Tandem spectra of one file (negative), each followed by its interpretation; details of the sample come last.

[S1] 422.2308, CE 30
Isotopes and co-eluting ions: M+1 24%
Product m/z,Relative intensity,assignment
422.2315,999,C19H37NO7P- precursor
152.9956,184,C3H6O5P-
171.0070,126,C3H8O6P-
78.9591,104,O3P-
61.9883,77,
348.1960,55,
311.7970,41,
116.9995,41,
59.0137,40,C2H3O2-
262.9516,37,
93.9890,36,
Tentative composition C19H37NO7P-. Retention time: 1.1 min.

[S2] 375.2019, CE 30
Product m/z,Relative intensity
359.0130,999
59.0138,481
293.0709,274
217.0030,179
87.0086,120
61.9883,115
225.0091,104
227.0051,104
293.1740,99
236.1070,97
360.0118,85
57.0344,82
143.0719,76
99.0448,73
Composition C18H31O8-; not identified further. Another ion of the same compound would help confirm this. The spectrum may be mixed. Retention time: 1.1 min.

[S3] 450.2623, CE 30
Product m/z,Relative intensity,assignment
450.2631,999,C21H41NO7P- precursor
61.9883,363,
171.0066,177,C3H8O6P-
152.9965,168,C3H6O5P-
78.9592,116,O3P-
64.9995,100,
75.0086,89,C2H3O3-
73.0866,81,
Tentative composition C21H41NO7P-. The spectrum may be mixed. Retention time: 1.1 min.

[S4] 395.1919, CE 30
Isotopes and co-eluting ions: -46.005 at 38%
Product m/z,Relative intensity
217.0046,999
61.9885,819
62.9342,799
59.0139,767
Tentative composition C17H31O10-. Another ion of the same compound would help confirm this. Some main peaks are unassigned, so the spectrum may be mixed. Retention time: 1.1 min.

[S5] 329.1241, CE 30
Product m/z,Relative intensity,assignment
59.0138,999,C2H3O2-
87.0089,603,C3H3O3-
143.0721,440,C7H11O3- (C8H10O5 lost)
169.0869,310,C9H13O3- (C6H8O5 lost)
87.9940,236,
311.1498,227,
130.8942,220,
Tentative composition C15H21O8-. A better scan would help confirm this. The spectrum may be mixed. Retention time: 1.1 min.

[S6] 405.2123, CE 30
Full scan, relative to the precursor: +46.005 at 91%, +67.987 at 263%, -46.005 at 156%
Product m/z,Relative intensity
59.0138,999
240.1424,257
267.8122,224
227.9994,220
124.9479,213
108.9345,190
Composition C19H33O9-; not identified further. A better scan would help confirm this. Retention time: 1.1 min.

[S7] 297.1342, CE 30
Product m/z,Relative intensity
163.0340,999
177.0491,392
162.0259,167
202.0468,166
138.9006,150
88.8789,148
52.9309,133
Tentative composition C15H21O6-. A better scan would help confirm this. The spectrum may be mixed. Retention time: 1.1 min.

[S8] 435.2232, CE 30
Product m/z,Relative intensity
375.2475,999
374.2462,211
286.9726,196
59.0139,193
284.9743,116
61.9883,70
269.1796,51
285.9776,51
Composition C20H35O10-; not identified further. Another ion of the same compound would help confirm this. Some main peaks are unassigned, so the spectrum may be mixed. The spectrum may be mixed. Retention time: 1.1 min.

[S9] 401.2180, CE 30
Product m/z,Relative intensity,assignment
59.0138,999,C2H3O2-
99.8272,192,
83.5640,192,
57.0347,179,C3H5O-
344.7856,171,
52.5690,170,
74.7349,168,
68.2133,160,
Tentative composition C20H33O8-. The spectrum may be mixed. Retention time: 1.1 min.

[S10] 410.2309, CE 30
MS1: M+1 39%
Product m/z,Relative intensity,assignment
410.2303,999,C18H37NO7P- precursor
152.9961,275,C3H6O5P-
61.9883,222,
78.9591,128,O3P-
171.0062,127,C3H8O6P-
Tentative composition C18H37NO7P-. Retention time: 1.1 min.

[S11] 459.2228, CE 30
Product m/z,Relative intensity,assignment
237.1491,999,C14H21O3-
59.0138,581,C2H3O2-
284.9369,106,
86.9845,89,
Tentative composition C22H35O10-. The spectrum may be mixed. Retention time: 1.1 min.

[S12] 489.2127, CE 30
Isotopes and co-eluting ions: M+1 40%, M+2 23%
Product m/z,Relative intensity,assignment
59.0138,999,C2H3O2-
149.0608,950,C9H9O2-
75.0088,393,C2H3O3-
61.9886,190,
113.0609,132,C6H9O2-
Tentative composition C26H33O9-. A better scan would help confirm this. Retention time: 1.1 min.

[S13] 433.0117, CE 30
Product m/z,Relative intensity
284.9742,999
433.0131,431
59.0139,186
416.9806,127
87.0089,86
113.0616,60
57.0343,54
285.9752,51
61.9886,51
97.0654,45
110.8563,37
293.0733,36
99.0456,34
Tentative formulas, best first: C12H9N4O14- (77% of fragment height). Top candidate: [M-H]- of C12H10N4O14. Under C12H9N4O14-: fragments: 284.9742 C6H5O13-, 87.0089 C3H3O3-, 59.0139 C2H3O2-. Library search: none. Retention time: 1.1 min.

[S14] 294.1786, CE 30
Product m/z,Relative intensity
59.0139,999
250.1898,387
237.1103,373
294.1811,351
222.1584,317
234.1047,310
Composition C17H25O4-; not identified further. The selected precursor is its M+1 isotope peak. The spectrum may be mixed. Retention time: 1.1 min.

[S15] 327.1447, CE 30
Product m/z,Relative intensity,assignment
59.0138,999,C2H3O2-
309.2474,518,
87.0087,387,C3H3O3-
314.1023,294,
82.1051,282,
313.9564,278,
Tentative composition C16H23O7-. A better scan would help confirm this. The spectrum may be mixed. Retention time: 1.2 min.

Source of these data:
Sample origin: Caenorhabditis elegans
Acquired on: Thermo Orbitrap ID-X Tribrid
Medium: NGM plates with OP50, 51 mM NaCl
Time: day 1 adult
Genotype: wild type
Method: negative mode lipidomics, C18
Material: whole worms (day 1 adults)
Sample: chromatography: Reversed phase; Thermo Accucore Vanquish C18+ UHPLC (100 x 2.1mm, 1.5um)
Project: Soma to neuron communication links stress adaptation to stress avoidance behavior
